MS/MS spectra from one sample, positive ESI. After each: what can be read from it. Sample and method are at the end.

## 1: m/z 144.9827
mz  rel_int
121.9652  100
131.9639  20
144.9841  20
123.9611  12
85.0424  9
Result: Reads as inorganic or metal-containing ion. (p = 0.80). Elutes at 9.4 min.

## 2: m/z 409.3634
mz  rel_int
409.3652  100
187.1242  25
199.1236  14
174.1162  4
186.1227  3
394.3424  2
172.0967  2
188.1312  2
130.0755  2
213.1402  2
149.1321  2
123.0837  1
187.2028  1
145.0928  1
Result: Fragments with one fitting formula: 172.0967 C8H14NO3+, 149.1321 C11H17+. Elutes at 9.5 min.

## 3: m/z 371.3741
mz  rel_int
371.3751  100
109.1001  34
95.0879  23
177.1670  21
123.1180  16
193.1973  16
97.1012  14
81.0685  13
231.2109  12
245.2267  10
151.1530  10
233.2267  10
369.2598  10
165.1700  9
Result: Fragments with one fitting formula: 109.1001 C8H13+, 97.1012 C7H13+. Elutes at 9.5 min.

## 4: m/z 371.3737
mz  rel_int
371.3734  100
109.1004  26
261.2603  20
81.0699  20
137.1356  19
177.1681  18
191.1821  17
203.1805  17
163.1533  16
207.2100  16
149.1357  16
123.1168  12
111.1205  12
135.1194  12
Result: Fragments with one fitting formula: 123.1168 C9H15+, 109.1004 C8H13+, 81.0699 C6H9+. Elutes at 9.5 min.

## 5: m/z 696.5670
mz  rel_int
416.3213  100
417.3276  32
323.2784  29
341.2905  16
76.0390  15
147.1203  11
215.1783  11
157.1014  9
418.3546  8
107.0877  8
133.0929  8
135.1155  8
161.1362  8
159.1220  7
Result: Fragments with one fitting formula: 157.1014 C12H13+, 76.0390 C2H6NO2+. Elutes at 9.5 min.

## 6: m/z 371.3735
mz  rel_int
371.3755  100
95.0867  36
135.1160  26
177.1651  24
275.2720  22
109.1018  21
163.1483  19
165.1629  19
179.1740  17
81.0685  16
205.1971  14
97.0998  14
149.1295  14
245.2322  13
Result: Fragments with one fitting formula: 165.1629 C12H21+, 163.1483 C12H19+, 135.1160 C10H15+, 109.1018 C8H13+. Elutes at 9.5 min.

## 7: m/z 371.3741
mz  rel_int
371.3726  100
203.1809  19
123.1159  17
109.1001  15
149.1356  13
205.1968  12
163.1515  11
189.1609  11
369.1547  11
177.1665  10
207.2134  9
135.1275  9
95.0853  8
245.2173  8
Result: Fragments with one fitting formula: 123.1159 C9H15+, 109.1001 C8H13+, 95.0853 C7H11+. Elutes at 9.5 min.

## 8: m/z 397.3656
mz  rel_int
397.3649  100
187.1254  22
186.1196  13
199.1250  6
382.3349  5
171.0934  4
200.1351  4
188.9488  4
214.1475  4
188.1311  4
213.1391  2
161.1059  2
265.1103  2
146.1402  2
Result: Fragments with one fitting formula: 161.1059 C10H13N2+, 146.1402 C5H16N5+. Elutes at 9.6 min.

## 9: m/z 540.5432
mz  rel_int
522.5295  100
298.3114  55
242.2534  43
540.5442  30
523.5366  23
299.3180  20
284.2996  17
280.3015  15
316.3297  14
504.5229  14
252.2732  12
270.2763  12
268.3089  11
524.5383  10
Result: Neutral losses: H2O to 522.5295, 2 H2O to 504.5229. Elutes at 9.7 min.

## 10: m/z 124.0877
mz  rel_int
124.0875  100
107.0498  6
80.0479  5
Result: Tentative composition C6H10N3+. This scan alone may not settle the call. Elutes at 9.7 min.

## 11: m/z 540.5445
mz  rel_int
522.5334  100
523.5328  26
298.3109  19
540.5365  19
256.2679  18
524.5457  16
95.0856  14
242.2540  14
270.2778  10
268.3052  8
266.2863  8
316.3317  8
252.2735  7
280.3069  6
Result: Neutral losses: H2O to 522.5334. Fragments with one fitting formula: 95.0856 C7H11+. Ranked ion formulas (unconfirmed): C33H70N3O2+ 0.25. Elutes at 9.7 min.

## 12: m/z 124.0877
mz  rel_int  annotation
124.0876  100  precursor
84.0553  6  C3H6N3+ (C3H4 lost)
107.0577  4
Result: Ion C6H10N3+, likely [M+H]+ of C6H9N3; structure open. This scan alone may not settle the call. (p = 0.73). Elutes at 9.8 min.
Ranked candidates for C6H9N3 [M+H]+: 2-amino-4,6-dimethylpyrimidine, Cc1cc(C)nc(N)n1, p=25%; benzene-1,3,5-triamine, Nc1cc(N)cc(N)c1, p=12%; benzene-1,2,4-triamine, Nc1ccc(N)c(N)c1, p=4%; not listed, p=59%

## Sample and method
Source: Homo sapiens
MS platform: maXis
Run details: extract: methanol-water (1:1); material: feces; method: reverse phase C18, ESI positive, maXis II; clinical group: healthy
Study: twin study
Repository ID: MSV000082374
